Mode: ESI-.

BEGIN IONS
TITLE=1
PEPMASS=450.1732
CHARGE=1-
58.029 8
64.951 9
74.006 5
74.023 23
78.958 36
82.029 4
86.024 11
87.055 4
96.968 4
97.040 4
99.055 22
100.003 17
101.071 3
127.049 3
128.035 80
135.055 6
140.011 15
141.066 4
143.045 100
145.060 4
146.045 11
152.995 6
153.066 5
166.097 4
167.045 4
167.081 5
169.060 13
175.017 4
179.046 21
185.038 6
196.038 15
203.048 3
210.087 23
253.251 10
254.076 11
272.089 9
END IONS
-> Small ions: 153.066 C7H9N2O2-, 146.045 C5H8NO4-, 143.045 C5H7N2O3-, 128.035 C5H6NO3-, 100.003 C3H2NO3-, 99.055 C4H7N2O-, 86.024 C3H4NO2-, 74.023 C2H4NO2-, 58.029 C2H4NO-. Often a marker: 74.023 (glycinate); isomers are possible. No formula scored well. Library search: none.

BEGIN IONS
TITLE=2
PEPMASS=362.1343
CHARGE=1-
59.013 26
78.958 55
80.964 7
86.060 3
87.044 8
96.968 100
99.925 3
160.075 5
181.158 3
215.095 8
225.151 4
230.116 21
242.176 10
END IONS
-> C13H26NNaO7P-; most likely C13H28NO7P as [M+Na-2H]-. No structure assigned. Another ion of the same compound would help confirm this. (p = 0.89).
Peak assignments: 160.075: C10H10NO-; 96.968: H2O4P-; 87.044: C4H7O2-; 78.958: O3P-; 59.013: C2H3O2-

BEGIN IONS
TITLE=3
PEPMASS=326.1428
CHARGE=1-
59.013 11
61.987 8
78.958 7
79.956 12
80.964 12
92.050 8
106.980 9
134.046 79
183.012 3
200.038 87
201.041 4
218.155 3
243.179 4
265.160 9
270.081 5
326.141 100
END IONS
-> Small ions: 92.050 C6H6N-, 59.013 C2H3O2-. No formula scored well. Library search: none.

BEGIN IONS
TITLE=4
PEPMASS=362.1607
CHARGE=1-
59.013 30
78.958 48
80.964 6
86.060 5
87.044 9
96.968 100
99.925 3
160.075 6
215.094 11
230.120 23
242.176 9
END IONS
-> Small ions: 87.044 C4H7O2-, 86.060 C4H8NO-, 59.013 C2H3O2-. No formula scored well. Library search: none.

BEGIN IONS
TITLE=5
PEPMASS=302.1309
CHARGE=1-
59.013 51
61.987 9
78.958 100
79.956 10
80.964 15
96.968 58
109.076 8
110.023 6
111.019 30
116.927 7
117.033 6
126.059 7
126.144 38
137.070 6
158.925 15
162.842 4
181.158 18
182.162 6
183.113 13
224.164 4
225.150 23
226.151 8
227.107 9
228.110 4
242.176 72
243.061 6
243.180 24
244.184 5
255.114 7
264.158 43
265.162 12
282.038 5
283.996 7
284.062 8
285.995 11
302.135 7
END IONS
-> Small ions: 109.076 C6H9N2-, 59.013 C2H3O2-. No formula scored well. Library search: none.

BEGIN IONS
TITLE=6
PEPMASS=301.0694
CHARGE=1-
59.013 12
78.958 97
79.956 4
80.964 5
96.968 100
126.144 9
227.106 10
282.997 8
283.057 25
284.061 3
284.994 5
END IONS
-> Best ion formula, uncertain: C9H18O9P-. (p = 0.63).
Peak assignments: 283.057: C9H16O8P- (H2O lost); 96.968: H2O4P-; 78.958: O3P-; 59.013: C2H3O2-

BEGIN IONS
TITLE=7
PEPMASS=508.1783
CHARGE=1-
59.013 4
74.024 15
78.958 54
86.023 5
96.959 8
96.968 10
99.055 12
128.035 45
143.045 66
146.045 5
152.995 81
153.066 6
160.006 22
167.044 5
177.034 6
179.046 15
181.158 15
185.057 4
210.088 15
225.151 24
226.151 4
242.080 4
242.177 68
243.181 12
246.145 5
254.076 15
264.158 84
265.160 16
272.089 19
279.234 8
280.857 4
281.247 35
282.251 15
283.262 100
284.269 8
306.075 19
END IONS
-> Small ions: 153.066 C7H9N2O2-, 143.045 C5H7N2O3-, 128.035 C5H6NO3-, 99.055 C4H7N2O-, 86.023 C3H4NO2-, 74.024 C2H4NO2-. Often a marker: 74.024 (glycinate); isomers are possible. No formula scored well. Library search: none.

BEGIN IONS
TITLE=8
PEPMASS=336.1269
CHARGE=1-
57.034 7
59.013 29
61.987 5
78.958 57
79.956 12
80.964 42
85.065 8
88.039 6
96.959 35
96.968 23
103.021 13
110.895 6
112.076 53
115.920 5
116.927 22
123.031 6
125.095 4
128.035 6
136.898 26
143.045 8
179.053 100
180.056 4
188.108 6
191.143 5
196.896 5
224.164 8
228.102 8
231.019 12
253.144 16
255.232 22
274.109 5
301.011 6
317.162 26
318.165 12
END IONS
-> Small ions: 143.045 C5H7N2O3-, 128.035 C5H6NO3-, 112.076 C6H10NO-, 59.013 C2H3O2-, 57.034 C3H5O-. No formula scored well. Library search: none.

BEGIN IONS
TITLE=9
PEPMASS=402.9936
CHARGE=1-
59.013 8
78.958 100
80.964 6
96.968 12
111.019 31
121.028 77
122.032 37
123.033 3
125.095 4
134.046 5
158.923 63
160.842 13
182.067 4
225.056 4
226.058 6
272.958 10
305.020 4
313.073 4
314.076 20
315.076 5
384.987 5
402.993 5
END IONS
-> [M-H]- of C9H14N2O12P2; best candidate, uncertain: Uridine 5'-diphosphate, O=c1ccn(C2OC(COP(=O)(O)OP(=O)(O)O)C(O)C2O)c(=O)[nH]1. (p = 0.58).
Peak assignments: 402.993: C9H13N2O12P2- precursor; 121.028: C7H5O2-; 111.019: C4H3N2O2-; 96.968: H2O4P-; 78.958: O3P-; 59.013: C2H3O2-
Structure candidates for C9H14N2O12P2 [M-H]-, most likely first: 0.58 Uridine 5'-diphosphate, O=c1ccn(C2OC(COP(=O)(O)OP(=O)(O)O)C(O)C2O)c(=O)[nH]1; 0.11 O=c1ccn(C2OC(COP(=O)(O)O)C(OP(=O)(O)O)C2O)c(=O)[nH]1; 0.05 O=c1ccn(C2OC(CO)C(OP(=O)(O)OP(=O)(O)O)C2O)c(=O)[nH]1; 0.05 O=c1ccn(C2OC(CO)C(O)C2OP(=O)(O)OP(=O)(O)O)c(=O)[nH]1; 0.21 not listed

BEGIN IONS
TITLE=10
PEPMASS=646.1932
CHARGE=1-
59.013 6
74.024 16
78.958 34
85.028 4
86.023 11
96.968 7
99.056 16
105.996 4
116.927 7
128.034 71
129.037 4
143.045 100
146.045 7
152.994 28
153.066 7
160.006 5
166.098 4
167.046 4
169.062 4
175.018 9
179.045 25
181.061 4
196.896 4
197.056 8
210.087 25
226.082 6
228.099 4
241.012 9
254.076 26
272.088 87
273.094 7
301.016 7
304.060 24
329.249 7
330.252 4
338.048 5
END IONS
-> Small ions: 153.066 C7H9N2O2-, 146.045 C5H8NO4-, 143.045 C5H7N2O3-, 128.034 C5H6NO3-, 99.056 C4H7N2O-, 86.023 C3H4NO2-, 74.024 C2H4NO2-, 59.013 C2H3O2-. Often a marker: 74.024 (glycinate); isomers are possible. No formula scored well. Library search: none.

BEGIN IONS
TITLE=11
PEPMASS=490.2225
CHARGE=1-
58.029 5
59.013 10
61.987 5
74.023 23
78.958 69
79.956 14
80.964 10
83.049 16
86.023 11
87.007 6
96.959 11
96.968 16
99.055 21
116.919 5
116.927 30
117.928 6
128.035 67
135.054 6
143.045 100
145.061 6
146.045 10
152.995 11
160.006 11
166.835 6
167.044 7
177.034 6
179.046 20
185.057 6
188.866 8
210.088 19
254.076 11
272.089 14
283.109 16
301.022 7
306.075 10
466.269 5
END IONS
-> Small ions: 146.045 C5H8NO4-, 145.061 C5H9N2O3-, 143.045 C5H7N2O3-, 128.035 C5H6NO3-, 99.055 C4H7N2O-, 87.007 C3H3O3-, 86.023 C3H4NO2-, 83.049 C5H7O-, 59.013 C2H3O2-. No formula scored well. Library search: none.

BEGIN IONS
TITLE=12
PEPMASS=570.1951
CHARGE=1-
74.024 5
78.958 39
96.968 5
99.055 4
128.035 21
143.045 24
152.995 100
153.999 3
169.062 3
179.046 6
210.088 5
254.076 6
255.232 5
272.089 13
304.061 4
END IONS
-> Small ions: 143.045 C5H7N2O3-, 128.035 C5H6NO3-, 74.024 C2H4NO2-. No formula scored well. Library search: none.

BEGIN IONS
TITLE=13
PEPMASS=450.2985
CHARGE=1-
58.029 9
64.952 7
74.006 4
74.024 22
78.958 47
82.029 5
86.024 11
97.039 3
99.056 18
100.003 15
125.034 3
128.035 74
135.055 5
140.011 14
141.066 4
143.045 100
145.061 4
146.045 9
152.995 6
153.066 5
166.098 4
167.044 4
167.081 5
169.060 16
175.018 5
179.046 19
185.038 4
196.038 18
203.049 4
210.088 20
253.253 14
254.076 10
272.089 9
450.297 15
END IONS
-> C22H45NO6P-; most likely C22H46NO6P as [M-H]-. No structure assigned. (p = 0.85).
Peak assignments: 450.297: C22H45NO6P- precursor; 253.253: C17H33O- (C5H12NO5P lost); 210.088: C7H17NO4P-; 179.046: C6H12O4P-; 152.995: C3H6O5P-; 140.011: C2H7NO4P-; 128.035: C5H6NO3-; 100.003: C3H2NO3-; 86.024: C3H4NO2-; 82.029: C4H4NO-; 78.958: O3P-; 74.024: C2H4NO2-; 58.029: C2H4NO-

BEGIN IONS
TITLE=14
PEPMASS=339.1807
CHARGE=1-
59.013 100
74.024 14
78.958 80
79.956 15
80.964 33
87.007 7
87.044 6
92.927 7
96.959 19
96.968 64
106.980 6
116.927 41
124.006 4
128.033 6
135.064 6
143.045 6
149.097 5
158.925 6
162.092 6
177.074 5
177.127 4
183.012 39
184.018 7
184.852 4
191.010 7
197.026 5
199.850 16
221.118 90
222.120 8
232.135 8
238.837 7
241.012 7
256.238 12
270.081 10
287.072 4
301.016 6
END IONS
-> The ion is C18H27O6-.

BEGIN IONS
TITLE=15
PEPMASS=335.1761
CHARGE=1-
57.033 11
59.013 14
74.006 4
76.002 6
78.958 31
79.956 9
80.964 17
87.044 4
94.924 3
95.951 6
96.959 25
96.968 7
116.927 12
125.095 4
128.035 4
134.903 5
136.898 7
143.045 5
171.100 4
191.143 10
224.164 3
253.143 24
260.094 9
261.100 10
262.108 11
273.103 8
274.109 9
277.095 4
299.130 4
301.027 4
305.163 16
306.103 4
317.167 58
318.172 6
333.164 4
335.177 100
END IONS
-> Precursor loses CH2O to 305.163. Small ions: 143.045 C5H7N2O3-, 128.035 C5H6NO3-, 87.044 C4H7O2-, 57.033 C3H5O-. No formula scored well. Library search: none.

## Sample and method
Organism listed for the study: Rattus norvegicus
Instrument: Thermo Q Exactive HF-X Orbitrap
Preparation in this study: Cells washed with PBS, quenched in methanol, extracted with methanol:water 4:1 by freeze-thaw, reconstituted in methanol:water 7:3. HSS T3 reversed-phase UPLC, Q Exactive HF-X, positive and negative ESI, full scan m/z 75-1000 with data-dependent MS2.
This injection: method: negative ion mode, reversed phase HSS T3; chromatography: Reversed phase; ACQUITY UPLC HSS T3 (100 x 2.1mm,1.8um); material: Rat H9C2 cell line
Title: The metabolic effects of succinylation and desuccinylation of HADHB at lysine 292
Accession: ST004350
